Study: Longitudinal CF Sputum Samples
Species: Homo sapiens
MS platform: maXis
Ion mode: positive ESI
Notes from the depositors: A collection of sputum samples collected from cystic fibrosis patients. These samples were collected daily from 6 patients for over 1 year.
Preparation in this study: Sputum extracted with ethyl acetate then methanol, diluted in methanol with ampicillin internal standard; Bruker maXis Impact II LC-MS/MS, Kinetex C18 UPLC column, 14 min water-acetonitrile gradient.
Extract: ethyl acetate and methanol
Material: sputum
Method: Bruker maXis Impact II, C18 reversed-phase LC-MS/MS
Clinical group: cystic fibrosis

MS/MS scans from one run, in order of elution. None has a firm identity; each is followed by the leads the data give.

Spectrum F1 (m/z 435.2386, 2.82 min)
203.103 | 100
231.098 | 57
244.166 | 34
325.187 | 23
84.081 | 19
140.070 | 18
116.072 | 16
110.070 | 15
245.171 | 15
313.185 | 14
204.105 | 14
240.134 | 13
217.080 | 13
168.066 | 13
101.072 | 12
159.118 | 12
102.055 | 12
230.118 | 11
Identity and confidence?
Small ions: 168.066 C8H10NO3+, 102.055 C4H8NO2+, 84.081 C5H10N+. No confident formula. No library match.

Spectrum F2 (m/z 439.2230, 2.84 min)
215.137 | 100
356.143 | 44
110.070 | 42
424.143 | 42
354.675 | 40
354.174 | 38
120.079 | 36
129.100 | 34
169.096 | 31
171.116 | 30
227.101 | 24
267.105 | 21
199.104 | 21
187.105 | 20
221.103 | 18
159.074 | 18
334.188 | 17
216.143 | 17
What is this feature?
Small ions: 171.116 C13H15+. No confident formula. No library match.

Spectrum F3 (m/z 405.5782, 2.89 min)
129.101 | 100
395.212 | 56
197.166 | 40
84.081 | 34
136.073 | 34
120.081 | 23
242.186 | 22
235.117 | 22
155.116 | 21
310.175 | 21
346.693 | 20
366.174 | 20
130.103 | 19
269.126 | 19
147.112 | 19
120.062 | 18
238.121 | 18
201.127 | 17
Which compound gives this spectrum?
Small ions: 147.112 C6H15N2O2+, 120.081 C8H10N+, 84.081 C5H10N+. No confident formula. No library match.

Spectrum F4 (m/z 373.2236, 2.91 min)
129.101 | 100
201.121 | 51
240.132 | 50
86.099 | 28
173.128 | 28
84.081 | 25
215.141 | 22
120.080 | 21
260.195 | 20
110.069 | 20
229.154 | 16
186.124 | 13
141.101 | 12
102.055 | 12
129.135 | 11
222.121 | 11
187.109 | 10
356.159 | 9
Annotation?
Small ions: 102.055 C4H8NO2+. No confident formula. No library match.

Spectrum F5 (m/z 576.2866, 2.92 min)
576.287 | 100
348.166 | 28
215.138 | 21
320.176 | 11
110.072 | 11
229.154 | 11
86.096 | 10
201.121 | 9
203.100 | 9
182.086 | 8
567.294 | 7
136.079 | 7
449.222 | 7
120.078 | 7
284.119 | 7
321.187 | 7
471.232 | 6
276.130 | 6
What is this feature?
Small ions: 86.096 C5H12N+. No confident formula. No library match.

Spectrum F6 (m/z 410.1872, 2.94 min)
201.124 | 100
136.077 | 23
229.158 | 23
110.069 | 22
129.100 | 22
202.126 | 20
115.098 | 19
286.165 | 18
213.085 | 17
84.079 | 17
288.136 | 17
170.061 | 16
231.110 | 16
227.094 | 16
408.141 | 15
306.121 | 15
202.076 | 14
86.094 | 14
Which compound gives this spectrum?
No confident formula. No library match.

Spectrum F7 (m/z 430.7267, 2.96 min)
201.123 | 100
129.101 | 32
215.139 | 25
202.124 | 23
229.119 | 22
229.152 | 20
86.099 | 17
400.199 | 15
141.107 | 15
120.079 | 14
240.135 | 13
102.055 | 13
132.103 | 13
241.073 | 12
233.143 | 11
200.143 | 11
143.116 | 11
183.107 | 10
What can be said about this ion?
Small ions: 102.055 C4H8NO2+. No confident formula. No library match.

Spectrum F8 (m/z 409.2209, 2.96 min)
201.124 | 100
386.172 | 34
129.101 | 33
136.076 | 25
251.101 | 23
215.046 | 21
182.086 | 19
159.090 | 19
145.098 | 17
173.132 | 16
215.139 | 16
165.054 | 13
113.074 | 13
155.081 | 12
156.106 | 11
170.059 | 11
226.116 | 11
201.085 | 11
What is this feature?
Small ions: 173.132 C13H17+, 159.090 C10H11N2+, 155.081 C7H11N2O2+. No confident formula. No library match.

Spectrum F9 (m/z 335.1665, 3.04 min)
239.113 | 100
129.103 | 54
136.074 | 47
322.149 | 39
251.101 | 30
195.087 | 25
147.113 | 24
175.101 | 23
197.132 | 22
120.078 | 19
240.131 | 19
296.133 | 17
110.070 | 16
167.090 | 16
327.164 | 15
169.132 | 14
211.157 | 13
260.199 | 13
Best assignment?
No confident formula. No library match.

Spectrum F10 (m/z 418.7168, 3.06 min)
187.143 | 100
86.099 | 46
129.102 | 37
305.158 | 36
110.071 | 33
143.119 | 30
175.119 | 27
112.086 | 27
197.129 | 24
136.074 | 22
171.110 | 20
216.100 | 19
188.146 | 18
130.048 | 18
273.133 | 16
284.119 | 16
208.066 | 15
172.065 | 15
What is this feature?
Small ions: 129.102 C6H13N2O+, 112.086 C5H10N3+, 110.071 C5H8N3+. No confident formula. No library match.

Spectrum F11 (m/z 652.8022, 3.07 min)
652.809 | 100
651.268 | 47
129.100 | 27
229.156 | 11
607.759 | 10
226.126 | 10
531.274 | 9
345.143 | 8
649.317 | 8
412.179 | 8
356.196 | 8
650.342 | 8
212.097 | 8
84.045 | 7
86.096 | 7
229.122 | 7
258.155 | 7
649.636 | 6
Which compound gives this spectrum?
Small ions: 86.096 C5H12N+. No confident formula. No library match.

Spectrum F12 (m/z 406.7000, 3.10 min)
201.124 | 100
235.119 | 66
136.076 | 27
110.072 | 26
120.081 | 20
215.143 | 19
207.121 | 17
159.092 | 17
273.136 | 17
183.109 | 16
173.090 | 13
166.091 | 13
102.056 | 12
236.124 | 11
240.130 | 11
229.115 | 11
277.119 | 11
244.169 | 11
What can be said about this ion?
Small ions: 136.076 C8H10NO+. No confident formula. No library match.

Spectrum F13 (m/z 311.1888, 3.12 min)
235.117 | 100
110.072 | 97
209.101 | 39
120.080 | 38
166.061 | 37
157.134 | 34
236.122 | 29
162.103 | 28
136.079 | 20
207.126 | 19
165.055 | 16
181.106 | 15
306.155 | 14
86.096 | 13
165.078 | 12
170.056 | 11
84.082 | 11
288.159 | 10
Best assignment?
Small ions: 120.080 C8H10N+, 86.096 C5H12N+. No confident formula. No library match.

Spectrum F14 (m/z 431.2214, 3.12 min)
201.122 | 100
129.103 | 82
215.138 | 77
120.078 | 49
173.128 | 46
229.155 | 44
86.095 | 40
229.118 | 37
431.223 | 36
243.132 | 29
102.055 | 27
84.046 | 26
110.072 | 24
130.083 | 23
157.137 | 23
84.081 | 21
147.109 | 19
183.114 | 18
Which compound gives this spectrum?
Small ions: 173.128 C8H17N2O2+, 102.055 C4H8NO2+, 84.081 C5H10N+. No confident formula. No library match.

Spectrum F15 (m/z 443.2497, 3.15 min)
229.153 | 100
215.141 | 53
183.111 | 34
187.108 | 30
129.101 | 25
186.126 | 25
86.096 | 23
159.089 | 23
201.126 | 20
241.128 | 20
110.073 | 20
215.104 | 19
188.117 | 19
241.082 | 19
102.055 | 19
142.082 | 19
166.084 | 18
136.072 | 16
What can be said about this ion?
Small ions: 102.055 C4H8NO2+, 86.096 C5H12N+. Tentative formulas, best first: C20H35N4O7+ (82% of fragment height). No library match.

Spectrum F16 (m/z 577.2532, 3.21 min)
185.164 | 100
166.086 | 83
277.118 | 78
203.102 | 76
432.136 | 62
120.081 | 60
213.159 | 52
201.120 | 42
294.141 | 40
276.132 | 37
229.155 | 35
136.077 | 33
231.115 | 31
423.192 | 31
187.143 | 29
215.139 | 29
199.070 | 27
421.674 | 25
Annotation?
Small ions: 166.086 C9H12NO2+. No confident formula. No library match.

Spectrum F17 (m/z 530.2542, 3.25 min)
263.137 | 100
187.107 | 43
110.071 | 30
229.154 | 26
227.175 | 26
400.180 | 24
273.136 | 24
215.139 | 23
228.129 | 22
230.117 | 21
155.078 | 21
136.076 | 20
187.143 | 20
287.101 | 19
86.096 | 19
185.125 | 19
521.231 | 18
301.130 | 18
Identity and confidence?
Small ions: 136.076 C8H10NO+, 110.071 C5H8N3+, 86.096 C5H12N+. No confident formula. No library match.

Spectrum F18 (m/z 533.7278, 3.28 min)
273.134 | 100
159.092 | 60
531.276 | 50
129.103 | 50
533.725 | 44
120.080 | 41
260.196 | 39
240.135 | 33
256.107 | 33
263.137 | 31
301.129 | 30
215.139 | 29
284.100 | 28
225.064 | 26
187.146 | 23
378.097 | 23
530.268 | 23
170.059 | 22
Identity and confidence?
Small ions: 159.092 C10H11N2+, 120.080 C8H10N+. No confident formula. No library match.

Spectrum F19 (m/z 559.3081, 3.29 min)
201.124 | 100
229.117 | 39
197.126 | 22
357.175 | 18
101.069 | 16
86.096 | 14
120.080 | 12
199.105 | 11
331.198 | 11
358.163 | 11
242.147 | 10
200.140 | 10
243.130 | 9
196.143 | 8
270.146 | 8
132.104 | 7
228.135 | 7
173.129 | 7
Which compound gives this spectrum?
Likely formula C24H42N6O9 ([M+H]+, ion C24H43N6O9+). (p = 0.71).
Peak assignments: 86.096 C5H12N+; 120.080 C8H10N+; 173.129 C8H17N2O2+; 196.143 C10H18N3O+; 197.126 C8H15N5O+•; 199.105 C7H13N5O2+•; 229.117 C10H17N2O4+; 242.147 C9H18N6O2+•; 243.130 C6H19N4O6+; 331.198 C14H27N4O5+; 357.175 C15H25N4O6+

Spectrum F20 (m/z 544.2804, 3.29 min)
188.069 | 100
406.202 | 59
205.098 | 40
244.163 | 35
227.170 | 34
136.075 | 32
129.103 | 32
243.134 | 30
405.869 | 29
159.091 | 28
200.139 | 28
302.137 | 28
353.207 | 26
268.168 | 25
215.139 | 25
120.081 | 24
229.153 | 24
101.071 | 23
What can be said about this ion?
Small ions: 159.091 C10H11N2+, 136.075 C8H10NO+, 120.081 C8H10N+, 101.071 C4H9N2O+. No confident formula. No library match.

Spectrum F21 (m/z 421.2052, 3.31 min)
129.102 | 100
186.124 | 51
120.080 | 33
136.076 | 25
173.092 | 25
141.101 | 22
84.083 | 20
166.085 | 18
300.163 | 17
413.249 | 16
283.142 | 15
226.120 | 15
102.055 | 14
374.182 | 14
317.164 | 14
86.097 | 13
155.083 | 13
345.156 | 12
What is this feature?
Small ions: 136.076 C8H10NO+, 129.102 C6H13N2O+, 120.080 C8H10N+, 102.055 C4H8NO2+. No confident formula. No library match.

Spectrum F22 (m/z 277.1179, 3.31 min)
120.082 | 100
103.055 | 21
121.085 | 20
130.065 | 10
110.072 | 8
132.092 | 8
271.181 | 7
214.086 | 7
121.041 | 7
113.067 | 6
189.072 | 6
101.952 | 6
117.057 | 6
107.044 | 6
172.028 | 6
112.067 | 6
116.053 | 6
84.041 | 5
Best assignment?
Likely formula C14H16N2O4 ([M+H]+, ion C14H17N2O4+).

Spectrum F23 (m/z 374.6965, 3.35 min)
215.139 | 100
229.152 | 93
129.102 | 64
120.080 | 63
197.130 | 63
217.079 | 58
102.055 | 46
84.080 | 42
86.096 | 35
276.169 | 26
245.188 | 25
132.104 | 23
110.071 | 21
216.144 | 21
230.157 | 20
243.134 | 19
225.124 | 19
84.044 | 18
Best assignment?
Small ions: 129.102 C6H13N2O+, 120.080 C8H10N+, 110.071 C5H8N3+, 102.055 C4H8NO2+, 86.096 C5H12N+, 84.080 C5H10N+, 84.044 C4H6NO+. No confident formula. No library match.

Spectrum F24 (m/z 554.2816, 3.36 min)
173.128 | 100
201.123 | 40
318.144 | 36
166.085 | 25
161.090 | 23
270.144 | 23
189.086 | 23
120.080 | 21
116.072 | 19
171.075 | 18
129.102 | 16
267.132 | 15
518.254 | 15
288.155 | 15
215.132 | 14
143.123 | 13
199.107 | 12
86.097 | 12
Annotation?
Likely formula C25H39N5O9 ([M+H]+, ion C25H40N5O9+). (p = 0.76).
Peak assignments: 86.097 C5H12N+; 120.080 C8H10N+; 129.102 C6H13N2O+; 166.085 C9H12NO2+; 171.075 C5H9N5O2+•; 173.128 C8H17N2O2+; 189.086 C7H13N2O4+; 199.107 C9H15N2O3+; 201.123 C9H17N2O3+; 270.144 C12H20N3O4+; 288.155 C12H22N3O5+; 318.144 C16H20N3O4+

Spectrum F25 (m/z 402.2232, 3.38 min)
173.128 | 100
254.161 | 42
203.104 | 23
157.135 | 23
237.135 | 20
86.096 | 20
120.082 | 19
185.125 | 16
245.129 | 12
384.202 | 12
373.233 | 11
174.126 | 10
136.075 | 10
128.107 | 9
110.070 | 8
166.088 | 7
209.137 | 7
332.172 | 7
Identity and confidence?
Best ion formula, uncertain: C18H32N3O7+. This scan alone may not settle the call. (p = 0.81).
Peak assignments: 86.096 C5H12N+; 128.107 C7H14NO+; 136.075 C8H10NO+; 173.128 C8H17N2O2+; 203.104 C11H13N3O+•; 209.137 C9H21O5+ (C9H11N3O2 lost); 237.135 C13H19NO3+•; 254.161 C13H22N2O3+•
